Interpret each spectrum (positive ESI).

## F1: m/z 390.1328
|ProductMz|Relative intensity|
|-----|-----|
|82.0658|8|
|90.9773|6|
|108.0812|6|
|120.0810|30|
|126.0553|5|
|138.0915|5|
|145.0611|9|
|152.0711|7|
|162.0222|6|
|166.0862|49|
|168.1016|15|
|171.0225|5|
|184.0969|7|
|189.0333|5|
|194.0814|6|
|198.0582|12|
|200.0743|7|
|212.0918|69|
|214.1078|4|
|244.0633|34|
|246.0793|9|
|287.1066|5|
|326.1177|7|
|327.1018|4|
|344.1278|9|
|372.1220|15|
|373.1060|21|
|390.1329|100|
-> Tentative composition C15H24N3O7S+. Likely class: Carboxylic acids and derivatives. Retention 0.7 min.
Fragment ions: 82.0658 = C5H8N+; 108.0812 = C7H10N+; 120.0810 = C8H10N+; 126.0553 = C6H8NO2+; 138.0915 = C8H12NO+; 145.0611 = C5H9N2O3+; 152.0711 = C8H10NO2+; 162.0222 = C5H8NO3S+; 166.0862 = C9H12NO2+; 168.1016 = C9H14NO2+; 184.0969 = C9H14NO3+; 194.0814 = C10H12NO3+; 198.0582 = C9H12NO2S+; 200.0743 = C9H14NO2S+; 212.0918 = C10H14NO4+; 214.1078 = C10H16NO4+; 246.0793 = C10H16NO4S+; 287.1066 = C12H19N2O4S+; 326.1177 = C14H20N3O4S+ (loss of CH2O2 + H2O); 327.1018 = C14H19N2O5S+ (loss of CH5NO2); 344.1278 = C14H22N3O5S+ (loss of CH2O2); 390.1329 = C15H24N3O7S+ (precursor)

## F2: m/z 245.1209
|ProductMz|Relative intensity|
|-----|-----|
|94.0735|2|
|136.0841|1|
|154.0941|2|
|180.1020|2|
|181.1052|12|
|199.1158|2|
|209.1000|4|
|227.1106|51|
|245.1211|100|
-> Mass differences fit H2O to 227.1106, CH2O2 + H2O to 181.1052. Ranked ion formulas (unconfirmed): C12H21O3S+ (56% of fragment height). If C12H21O3S+: peaks explained: 227.1106 C12H19O2S+, 209.1000 C12H17OS+, 181.1052 C11H17S+. Retention 0.7 min.

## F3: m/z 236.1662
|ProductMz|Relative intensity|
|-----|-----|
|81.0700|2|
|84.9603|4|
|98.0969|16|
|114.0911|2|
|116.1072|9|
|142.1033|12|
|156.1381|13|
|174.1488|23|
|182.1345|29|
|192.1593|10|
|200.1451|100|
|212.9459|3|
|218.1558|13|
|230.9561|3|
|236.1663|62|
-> Mass differences fit H2O to 218.1558, 2 H2O to 200.1451, 3 H2O to 182.1345. Retention 0.7 min.

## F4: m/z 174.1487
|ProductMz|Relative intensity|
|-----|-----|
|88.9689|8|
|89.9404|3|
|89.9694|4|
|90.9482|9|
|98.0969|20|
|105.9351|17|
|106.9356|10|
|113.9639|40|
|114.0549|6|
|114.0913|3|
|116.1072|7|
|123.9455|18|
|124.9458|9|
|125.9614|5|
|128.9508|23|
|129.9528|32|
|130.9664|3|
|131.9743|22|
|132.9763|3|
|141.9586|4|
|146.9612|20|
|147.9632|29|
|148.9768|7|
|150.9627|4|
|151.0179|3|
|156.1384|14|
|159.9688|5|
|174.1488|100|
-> Tentative composition C9H20NO2+. Much of the strong signal is not assigned to this ion. Retention 0.7 min.

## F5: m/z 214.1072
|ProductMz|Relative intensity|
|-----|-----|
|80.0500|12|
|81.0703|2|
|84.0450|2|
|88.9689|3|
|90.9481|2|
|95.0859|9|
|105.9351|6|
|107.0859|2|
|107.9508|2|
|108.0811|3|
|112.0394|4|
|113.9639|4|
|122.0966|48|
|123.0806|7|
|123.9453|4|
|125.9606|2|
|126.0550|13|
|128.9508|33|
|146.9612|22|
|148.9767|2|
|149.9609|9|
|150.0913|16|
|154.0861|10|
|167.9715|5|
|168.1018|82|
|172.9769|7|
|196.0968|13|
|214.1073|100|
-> Likely kainic acid, C=C(C)C1CNC(C(=O)O)C1CC(=O)O (C10H15NO4, [M+H]+). Retention 0.9 min.
Fragment ions: 80.0500 = C5H6N+; 95.0859 = C7H11+; 112.0394 = C5H6NO2+; 122.0966 = C8H12N+ (loss of C2H4O4); 123.0806 = C8H11O+ (loss of C2H5NO3); 126.0550 = C6H8NO2+ (loss of C4H8O2); 150.0913 = C9H12NO+ (loss of CH2O2 + H2O); 154.0861 = C8H12NO2+ (piece *C1C(C(=C)C)CNC1C(=O)O); 168.1018 = C9H14NO2+ (loss of CH2O2); 196.0968 = C10H14NO3+ (loss of H2O); 214.1073 = C10H16NO4+ (precursor)
Candidates for C10H15NO4 [M+H]+, with the chance of each: kainic acid, C=C(C)C1CNC(C(=O)O)C1CC(=O)O (0.71); CC1(C)OC(=O)CC2C(C(=O)O)NCC21 (0.08); something else (0.21)

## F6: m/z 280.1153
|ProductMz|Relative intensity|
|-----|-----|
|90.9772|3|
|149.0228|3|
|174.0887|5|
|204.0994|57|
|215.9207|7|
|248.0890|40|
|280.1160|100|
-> Ion C12H19NNaO5+, likely [M+Na]+ of C12H19NO5; structure open. Another ion of the same compound would help confirm this. Retention 0.9 min.
Fragment ions: 149.0228 = C8H5O3+; 174.0887 = C9H13NNaO+; 204.0994 = C10H15NNaO2+ (loss of C2H4O3); 248.0890 = C11H15NNaO4+ (loss of CH4O); 280.1160 = C12H19NNaO5+ (precursor)

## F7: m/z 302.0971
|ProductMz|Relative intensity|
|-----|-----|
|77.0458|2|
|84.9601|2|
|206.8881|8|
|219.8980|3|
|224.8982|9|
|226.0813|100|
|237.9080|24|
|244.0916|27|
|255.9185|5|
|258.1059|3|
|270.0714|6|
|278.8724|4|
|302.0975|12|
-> Ranked ion formulas (unconfirmed): C13H21NO3PS+ (31% of fragment height). Retention 0.9 min.

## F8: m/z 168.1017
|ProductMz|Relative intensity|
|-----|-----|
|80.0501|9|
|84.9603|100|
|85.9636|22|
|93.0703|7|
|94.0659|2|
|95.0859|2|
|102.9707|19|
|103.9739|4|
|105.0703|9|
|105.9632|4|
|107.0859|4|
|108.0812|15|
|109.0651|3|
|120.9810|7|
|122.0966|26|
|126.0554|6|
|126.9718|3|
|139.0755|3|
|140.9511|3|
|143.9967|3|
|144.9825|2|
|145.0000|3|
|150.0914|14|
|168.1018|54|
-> Ion formula C9H14NO2+; adduct and structure open. May be an in-source fragment. Much of the strong signal is not assigned to this ion. Retention 1.3 min.

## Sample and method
MS platform: Q Exactive
Study design: Non-targeted metabolomics of cell extracts from several Pseudo-nitzschia diatom species, compared with standards of domoic acid related compounds. The design compares species, with one extract per species.
Preparation in this study: Cells extracted with 20% MeOH; supernatants enriched and desalted by PPL solid phase extraction. Q Exactive, top5 DDA MS/MS, positive mode.
This injection: method: Q Exactive, positive mode, top5 DDA; run type: standard; material: standard kainic acid
Project: Pseudonitzschia Cell Extracts 191228
Repository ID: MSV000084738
